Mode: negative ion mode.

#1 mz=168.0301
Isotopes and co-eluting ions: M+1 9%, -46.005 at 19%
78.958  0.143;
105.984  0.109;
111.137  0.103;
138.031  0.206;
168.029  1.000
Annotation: Best ion formula, uncertain: C7H6NO4-. A better scan would help confirm this. Observed at 8.5 min. Collision energy 35.

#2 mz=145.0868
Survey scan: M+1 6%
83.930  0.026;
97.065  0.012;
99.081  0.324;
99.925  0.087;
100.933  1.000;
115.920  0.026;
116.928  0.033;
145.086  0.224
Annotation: Mass differences fit CH2O2 to 99.081. Observed at 8.5 min. Collision energy 35.

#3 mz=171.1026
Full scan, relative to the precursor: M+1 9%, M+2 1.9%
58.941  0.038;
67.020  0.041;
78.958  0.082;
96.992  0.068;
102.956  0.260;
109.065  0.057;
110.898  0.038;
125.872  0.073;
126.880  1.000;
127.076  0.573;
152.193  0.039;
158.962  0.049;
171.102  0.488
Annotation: The ion is C9H15O3-. A better scan would help confirm this. Some main peaks are unassigned, so the spectrum may be mixed. Observed at 8.6 min. Collision energy 35.

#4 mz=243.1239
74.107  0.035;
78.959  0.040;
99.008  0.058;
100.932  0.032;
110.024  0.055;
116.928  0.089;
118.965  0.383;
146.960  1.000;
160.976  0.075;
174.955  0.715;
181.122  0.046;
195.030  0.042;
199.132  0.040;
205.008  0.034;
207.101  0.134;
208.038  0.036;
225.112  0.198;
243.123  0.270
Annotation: Unknown. The spectrum may be mixed. Observed at 8.6 min. Collision energy 35.

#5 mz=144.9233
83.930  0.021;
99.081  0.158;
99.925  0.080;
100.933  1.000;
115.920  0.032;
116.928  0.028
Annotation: Likely inorganic or metal-containing ion. The spectrum may be mixed. Observed at 8.6 min. Collision energy 35.

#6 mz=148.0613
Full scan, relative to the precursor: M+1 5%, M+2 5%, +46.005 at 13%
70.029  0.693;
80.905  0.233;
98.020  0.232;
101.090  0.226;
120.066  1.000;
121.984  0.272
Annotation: Best ion formula, uncertain: C5H10NO4-. Observed at 8.6 min. Collision energy 35.
Fragment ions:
- m/z 70.029 C3H4NO- (loss of C2H6O3)
- m/z 120.066 C4H10NO3- (loss of CO)

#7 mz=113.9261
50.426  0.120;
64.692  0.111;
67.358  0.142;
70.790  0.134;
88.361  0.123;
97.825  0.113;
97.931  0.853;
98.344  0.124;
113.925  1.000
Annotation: Likely inorganic or metal-containing ion. A better scan would help confirm this. Observed at 8.6 min. Collision energy 35.

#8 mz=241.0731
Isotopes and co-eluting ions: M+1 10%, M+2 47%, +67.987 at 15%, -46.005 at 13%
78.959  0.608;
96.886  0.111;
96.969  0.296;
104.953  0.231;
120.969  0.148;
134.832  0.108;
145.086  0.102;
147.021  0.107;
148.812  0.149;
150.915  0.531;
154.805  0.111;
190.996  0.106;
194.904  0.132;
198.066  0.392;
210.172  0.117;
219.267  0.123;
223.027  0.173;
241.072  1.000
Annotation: The ion is C12H9N4O2-. A better scan would help confirm this. Some main peaks are unassigned, so the spectrum may be mixed. Observed at 8.6 min. Collision energy 35.

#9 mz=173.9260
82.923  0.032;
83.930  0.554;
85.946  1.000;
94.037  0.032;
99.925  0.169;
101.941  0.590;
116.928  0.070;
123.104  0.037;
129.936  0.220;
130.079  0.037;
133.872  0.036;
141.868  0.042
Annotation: Likely inorganic or metal-containing ion. Observed at 8.6 min. Collision energy 35.

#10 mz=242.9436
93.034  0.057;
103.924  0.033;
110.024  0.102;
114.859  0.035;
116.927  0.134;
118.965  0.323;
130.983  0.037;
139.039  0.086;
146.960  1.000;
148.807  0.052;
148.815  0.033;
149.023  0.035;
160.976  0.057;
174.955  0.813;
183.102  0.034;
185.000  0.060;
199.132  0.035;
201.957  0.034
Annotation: Likely inorganic or metal-containing ion. A better scan would help confirm this. The spectrum may be mixed. Observed at 8.6 min. Collision energy 35.

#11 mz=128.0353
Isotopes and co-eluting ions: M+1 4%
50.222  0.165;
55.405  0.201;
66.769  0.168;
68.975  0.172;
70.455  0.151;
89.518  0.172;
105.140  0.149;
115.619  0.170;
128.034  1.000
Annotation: Best ion formula, uncertain: C5H6NO3-. A better scan would help confirm this. Some main peaks are unassigned, so the spectrum may be mixed. Observed at 8.7 min. Collision energy 35.

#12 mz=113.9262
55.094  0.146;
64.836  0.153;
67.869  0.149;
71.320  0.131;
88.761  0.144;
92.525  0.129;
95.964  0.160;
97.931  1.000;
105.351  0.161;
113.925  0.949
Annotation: Likely inorganic or metal-containing ion. A better scan would help confirm this. Observed at 8.7 min. Collision energy 35.

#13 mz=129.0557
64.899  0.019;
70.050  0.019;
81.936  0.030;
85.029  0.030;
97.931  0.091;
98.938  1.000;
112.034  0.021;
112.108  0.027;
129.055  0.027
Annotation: Best ion formula, uncertain: C6H9O3-. A better scan would help confirm this. Some main peaks are unassigned, so the spectrum may be mixed. The spectrum may be mixed. Observed at 8.7 min. Collision energy 35.

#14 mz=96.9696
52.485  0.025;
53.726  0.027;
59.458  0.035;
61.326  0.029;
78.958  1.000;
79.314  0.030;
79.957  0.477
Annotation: Best ion formula, uncertain: CH2ClO3-. A better scan would help confirm this. The spectrum may be mixed. Observed at 8.7 min. Collision energy 35.
Fragment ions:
- m/z 78.958 CClO2- (loss of H2O)
Possible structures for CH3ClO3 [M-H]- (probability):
- chloromethanetriol, OC(O)(O)Cl, p=0.26
- something else, p=0.74

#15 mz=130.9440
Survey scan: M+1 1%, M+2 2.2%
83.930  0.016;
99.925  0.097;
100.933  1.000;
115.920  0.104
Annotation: Likely inorganic or metal-containing ion. Observed at 8.7 min. Collision energy 35.

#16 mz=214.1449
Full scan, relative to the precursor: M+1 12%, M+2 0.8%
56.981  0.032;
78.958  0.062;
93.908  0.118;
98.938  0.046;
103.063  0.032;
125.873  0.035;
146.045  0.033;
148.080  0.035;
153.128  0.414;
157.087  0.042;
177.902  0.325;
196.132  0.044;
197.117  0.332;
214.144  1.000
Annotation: Best ion formula, uncertain: C11H20NO3-. A better scan would help confirm this. Observed at 8.7 min. Collision energy 35.
Fragment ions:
- m/z 153.128 C10H17O- (loss of CH3NO2)
- m/z 196.132 C11H18NO2- (loss of H2O)
- m/z 197.117 C11H17O3- (loss of NH3)
- m/z 214.144 C11H20NO3- (precursor)

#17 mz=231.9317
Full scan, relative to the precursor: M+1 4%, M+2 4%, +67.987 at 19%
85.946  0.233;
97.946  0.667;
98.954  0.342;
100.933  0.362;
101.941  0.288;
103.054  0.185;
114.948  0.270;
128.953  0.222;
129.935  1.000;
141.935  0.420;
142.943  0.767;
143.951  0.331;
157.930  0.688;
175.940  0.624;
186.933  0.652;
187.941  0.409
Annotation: Likely inorganic or metal-containing ion. Observed at 8.7 min. Collision energy 35.

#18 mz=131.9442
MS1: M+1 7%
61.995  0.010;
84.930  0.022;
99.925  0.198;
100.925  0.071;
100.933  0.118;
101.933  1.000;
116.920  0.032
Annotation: Likely inorganic or metal-containing ion. Observed at 8.7 min. Collision energy 35.

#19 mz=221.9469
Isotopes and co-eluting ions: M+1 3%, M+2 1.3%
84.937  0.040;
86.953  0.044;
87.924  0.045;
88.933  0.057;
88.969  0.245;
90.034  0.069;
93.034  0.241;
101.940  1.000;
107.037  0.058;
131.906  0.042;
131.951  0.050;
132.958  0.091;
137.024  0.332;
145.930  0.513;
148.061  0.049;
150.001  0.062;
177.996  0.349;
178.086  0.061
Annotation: Probably not a sample metabolite as such: iron adduct ion, FeC4H6O7-. Observed at 8.7 min. Collision energy 35.

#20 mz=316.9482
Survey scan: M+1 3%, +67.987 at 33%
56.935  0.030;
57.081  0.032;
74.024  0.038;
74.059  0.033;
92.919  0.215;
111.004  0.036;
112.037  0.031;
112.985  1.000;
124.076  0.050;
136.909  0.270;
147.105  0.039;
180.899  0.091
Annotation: Likely inorganic or metal-containing ion. Observed at 8.7 min. Collision energy 35.

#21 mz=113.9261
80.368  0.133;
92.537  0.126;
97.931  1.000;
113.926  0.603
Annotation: Likely inorganic or metal-containing ion. A better scan would help confirm this. Observed at 8.8 min. Collision energy 35.

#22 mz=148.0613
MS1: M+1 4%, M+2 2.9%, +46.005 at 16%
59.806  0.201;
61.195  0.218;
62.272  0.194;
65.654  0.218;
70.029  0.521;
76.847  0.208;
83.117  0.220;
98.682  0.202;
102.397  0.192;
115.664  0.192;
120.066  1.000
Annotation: Best ion formula, uncertain: C5H10NO4-. A better scan would help confirm this. Some main peaks are unassigned, so the spectrum may be mixed. Observed at 8.8 min. Collision energy 35.

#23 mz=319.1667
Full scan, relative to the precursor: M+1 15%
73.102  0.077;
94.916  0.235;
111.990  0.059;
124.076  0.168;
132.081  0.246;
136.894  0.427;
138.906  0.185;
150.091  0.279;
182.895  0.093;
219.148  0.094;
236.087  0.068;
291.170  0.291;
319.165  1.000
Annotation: Ion C17H23N2O4-, likely [M-H]- of C17H24N2O4; structure open. A better scan would help confirm this. Observed at 8.8 min. Collision energy 35.
Fragment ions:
- m/z 73.102 C5H13-
- m/z 124.076 C7H10NO-
- m/z 132.081 C9H10N-
- m/z 150.091 C9H12NO-
- m/z 219.148 C13H19N2O-
- m/z 291.170 C16H23N2O3- (loss of CO)
- m/z 319.165 C17H23N2O4- (precursor)
Possible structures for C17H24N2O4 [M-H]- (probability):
- N,1-dicyclohexyl-2,4,5-trioxopyrrolidine-3-carboxamide, O=C(NC1CCCCC1)C1C(=O)C(=O)N(C2CCCCC2)C1=O, p=0.16
- something else, p=0.84

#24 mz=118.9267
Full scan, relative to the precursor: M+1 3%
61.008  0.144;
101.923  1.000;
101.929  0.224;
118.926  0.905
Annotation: Likely inorganic or metal-containing ion. A better scan would help confirm this. Observed at 8.8 min. Collision energy 35.

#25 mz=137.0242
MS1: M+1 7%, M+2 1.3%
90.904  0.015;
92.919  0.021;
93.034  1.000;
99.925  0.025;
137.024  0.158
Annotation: Ion C7H5O3-, likely [M-H]- of C7H6O3; structure open. Observed at 8.8 min. Collision energy 35.
Fragment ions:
- m/z 93.034 C6H5O- (loss of CO2)
- m/z 137.024 C7H5O3- (precursor)
Possible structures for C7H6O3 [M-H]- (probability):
- Salicylic acid, O=C(O)c1ccccc1O, p=0.28
- 4-Hydroxybenzoic acid, O=C(O)c1ccc(O)cc1, p=0.15
- O=C(O)C1=CC(=CO)C=C1, p=0.09
- 3-hydroxybenzoic acid, O=C(O)c1cccc(O)c1, p=0.09
- something else, p=0.39

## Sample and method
Source: Homo sapiens
MS platform: Thermo Fusion Tribrid Orbitrap
Material: colon biopsy
Treatment: before FMT-AID
Clinical group: ulcerative colitis
Run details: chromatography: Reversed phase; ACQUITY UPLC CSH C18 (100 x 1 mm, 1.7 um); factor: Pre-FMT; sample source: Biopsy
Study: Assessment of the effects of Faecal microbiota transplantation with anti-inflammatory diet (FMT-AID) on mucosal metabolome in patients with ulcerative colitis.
